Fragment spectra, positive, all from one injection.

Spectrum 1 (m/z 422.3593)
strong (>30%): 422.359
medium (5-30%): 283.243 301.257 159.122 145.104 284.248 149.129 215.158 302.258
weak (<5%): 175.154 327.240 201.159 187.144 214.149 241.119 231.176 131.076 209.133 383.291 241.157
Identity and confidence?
Ion formula C24H49NNaO3+; adduct and structure open. Another ion of the same compound would help confirm this. Eluted at 5.9 min.

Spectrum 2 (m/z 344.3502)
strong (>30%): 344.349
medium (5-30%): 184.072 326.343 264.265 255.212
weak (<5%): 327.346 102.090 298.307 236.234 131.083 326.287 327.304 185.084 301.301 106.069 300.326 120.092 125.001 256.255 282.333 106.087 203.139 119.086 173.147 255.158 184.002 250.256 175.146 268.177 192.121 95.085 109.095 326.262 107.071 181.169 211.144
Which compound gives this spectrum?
Mass differences fit C2H6O to 298.307. Small ions: 106.087 C4H12NO2+. No confident formula. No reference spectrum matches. Eluted at 5.9 min.

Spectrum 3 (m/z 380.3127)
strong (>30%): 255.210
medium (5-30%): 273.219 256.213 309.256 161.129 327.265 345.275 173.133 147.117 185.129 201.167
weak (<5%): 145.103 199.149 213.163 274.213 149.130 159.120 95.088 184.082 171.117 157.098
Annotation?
Mass differences fit H2O + NH3 to 345.275. Small ions: 147.117 C11H15+. No confident formula. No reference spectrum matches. Eluted at 6.0 min.

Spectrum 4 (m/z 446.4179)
strong (>30%): 384.381 [C24H50NO2+ (loss of C2H6O2)] 446.418 [C26H56NO4+ precursor]
medium (5-30%): 385.387 340.358 [C22H46NO+] 132.101 [C6H14NO2+] 146.116 [C7H16NO2+]
weak (<5%): 386.385 296.329 [C20H42N+]
Which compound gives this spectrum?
[M+H]+ of C26H55NO4; probably CCCCCCCCCCCCCCCCCCN(CCOCCO)CCOCCO or a near isomer. Class: Organonitrogen compounds. Estimated probability 0.70. Eluted at 6.2 min.
Ranked candidates for C26H55NO4 [M+H]+: CCCCCCCCCCCCCCCCCCN(CCOCCO)CCOCCO (70%) | none of these (30%)

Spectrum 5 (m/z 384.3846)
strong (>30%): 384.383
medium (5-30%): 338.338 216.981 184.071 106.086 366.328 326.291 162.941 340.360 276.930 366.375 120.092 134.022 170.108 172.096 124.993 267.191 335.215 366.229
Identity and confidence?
Mass differences fit H2O to 366.375. Small ions: 106.086 C4H12NO2+. No confident formula. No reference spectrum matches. Eluted at 6.3 min.

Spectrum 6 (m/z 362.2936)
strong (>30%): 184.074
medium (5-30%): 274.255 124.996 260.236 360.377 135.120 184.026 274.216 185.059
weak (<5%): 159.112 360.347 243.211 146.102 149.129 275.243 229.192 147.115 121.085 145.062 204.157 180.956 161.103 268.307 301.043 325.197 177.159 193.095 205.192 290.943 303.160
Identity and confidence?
Ranked ion formulas (unconfirmed): C19H40NO5+ (score 0.09, explains 62%). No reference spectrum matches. Eluted at 6.5 min.

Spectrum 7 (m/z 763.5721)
strong (>30%): 580.505 704.505 [C39H72NNaO6P+ (loss of C3H9N)] 581.509
medium (5-30%): 146.980 763.574 [C42H81N2NaO6P+ precursor] 184.070 705.498 [C38H71N2NaO6P+ (loss of C4H10)] 582.516
weak (<5%): 580.354 706.516 [C39H74NNaO6P+ (loss of C3H7N)] 186.080 582.451 705.406
What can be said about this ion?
C42H81N2NaO6P+; most likely C42H81N2O6P as [M+Na]+. No structure assigned. Estimated probability 0.88. Eluted at 6.7 min.

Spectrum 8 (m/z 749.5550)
strong (>30%): 184.073 [C5H15NO4P+] 196.071 566.495
medium (5-30%): 690.477 [C40H69NO6P+ (loss of C3H9N)] 580.500 98.100 567.492 568.503 146.979 581.519 185.080 749.545 186.073 691.492 184.031 690.421 704.511 692.493 [C40H71NO6P+ (loss of C3H7N)]
weak (<5%): 544.502 566.409 668.476 569.510 542.465 727.525 200.948 705.498 746.460 135.005 127.011 567.408 265.130 188.020
Identity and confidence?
Ion formula probably C43H78N2O6P+. Estimated probability 0.66. Eluted at 6.9 min.

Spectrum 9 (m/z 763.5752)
strong (>30%): 580.504 581.507 704.496 [C39H72NNaO6P+ (loss of C3H9N)]
medium (5-30%): 763.570 [C42H81N2NaO6P+ precursor] 146.982 [C2H5NaO4P+] 705.500 184.071 582.510
weak (<5%): 391.243 706.511 392.249 580.360 185.074
What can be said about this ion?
C42H81N2NaO6P+; most likely C42H81N2O6P as [M+Na]+. No structure assigned. Estimated probability 0.89. Eluted at 7.2 min.

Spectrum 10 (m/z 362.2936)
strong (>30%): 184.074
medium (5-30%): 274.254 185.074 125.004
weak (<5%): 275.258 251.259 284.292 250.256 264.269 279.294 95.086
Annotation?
Ranked ion formulas (unconfirmed): C19H40NO5+ (score 0.09, explains 66%). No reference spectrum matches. Eluted at 7.6 min.

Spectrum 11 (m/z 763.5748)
strong (>30%): 184.073 [C5H15NO4P+] 391.245 392.245 580.502 760.587
medium (5-30%): 761.603 581.504 759.593 704.493 [C41H71NO6P+ (loss of C3H9N)] 196.071 [C6H15NO4P+] 146.983 [C4H4O4P+] 393.251 582.518 226.956 763.578 [C44H80N2O6P+ precursor] 95.086 [C7H11+] 218.919 200.938 216.925
weak (<5%): 255.216 580.411 [C33H59NO5P+] 706.507 558.535 185.076 369.347 705.465 705.506 186.081 147.117 427.265 582.440 183.952 187.148
Annotation?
Ion formula probably C44H80N2O6P+. A better scan would help confirm this. Estimated probability 0.64. Eluted at 8.3 min.

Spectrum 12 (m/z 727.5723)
strong (>30%): 184.072 [C5H15NO4P+] 361.234
medium (5-30%): 362.236 542.487 [C36H64NO2+] 146.982 544.498
weak (<5%): 349.197 666.485 668.479 343.222 361.151
Which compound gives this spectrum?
Ion formula probably C41H80N2O6P+. Estimated probability 0.68. Eluted at 8.3 min.

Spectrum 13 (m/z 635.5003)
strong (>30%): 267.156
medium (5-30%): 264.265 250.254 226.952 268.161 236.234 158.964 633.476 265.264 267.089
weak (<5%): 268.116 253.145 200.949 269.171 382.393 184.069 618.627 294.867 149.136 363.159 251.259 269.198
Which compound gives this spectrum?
Ranked ion formulas (unconfirmed): C37H67N2O6+ (score 0.20, explains 67%). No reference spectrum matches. Eluted at 8.4 min.

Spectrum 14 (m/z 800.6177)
strong (>30%): 184.071 [C5H15NO4P+]
medium (5-30%): 419.270 800.613 [C45H87NO8P+ precursor] 620.547 420.287 361.247 [C19H38O4P+] 730.567
weak (<5%): 432.263 146.980 729.547 [C41H78O8P+ (loss of C4H9N)] 185.074 200.951 730.618 744.529 369.349 164.995 745.492 435.275 388.851 166.020 797.581 730.448 745.537
Best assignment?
C45H87NO8P+; most likely C45H86NO8P as [M+H]+. No structure assigned. Class: Glycerophospholipids. Estimated probability 0.76. Eluted at 8.5 min.

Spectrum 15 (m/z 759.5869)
strong (>30%): 184.072 [C5H15NO4P+] 391.243
medium (5-30%): 759.586 [C45H80N2O5P+ precursor] 392.246 185.076
weak (<5%): 756.604 757.563 389.256
What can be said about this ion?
A weak lead: SM 40:6;O2, C45H81N2O6P, [M+H-H2O]+. Estimated probability 0.65. Eluted at 8.5 min.

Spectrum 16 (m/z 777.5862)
strong (>30%): 184.073 594.521
medium (5-30%): 718.514 [C40H74NNaO6P+ (loss of C3H9N)] 596.534 595.522 720.526 [C40H76NNaO6P+ (loss of C3H7N)] 146.979 777.590 [C43H83N2NaO6P+ precursor] 407.236 775.564 200.952 775.602 597.531 774.620 719.512 [C39H73N2NaO6P+ (loss of C4H10)] 719.454 773.589 408.226 389.218 390.224 721.533 775.486 185.076 775.663
weak (<5%): 369.347 405.254 443.315 164.986 196.078 409.259 336.922 189.161 161.135 775.388 718.428 597.469
Best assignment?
Ion formula probably C43H83N2NaO6P+. Estimated probability 0.61. Eluted at 8.5 min.

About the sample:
Source given for the study: animalia
MS platform: maXis
Preparation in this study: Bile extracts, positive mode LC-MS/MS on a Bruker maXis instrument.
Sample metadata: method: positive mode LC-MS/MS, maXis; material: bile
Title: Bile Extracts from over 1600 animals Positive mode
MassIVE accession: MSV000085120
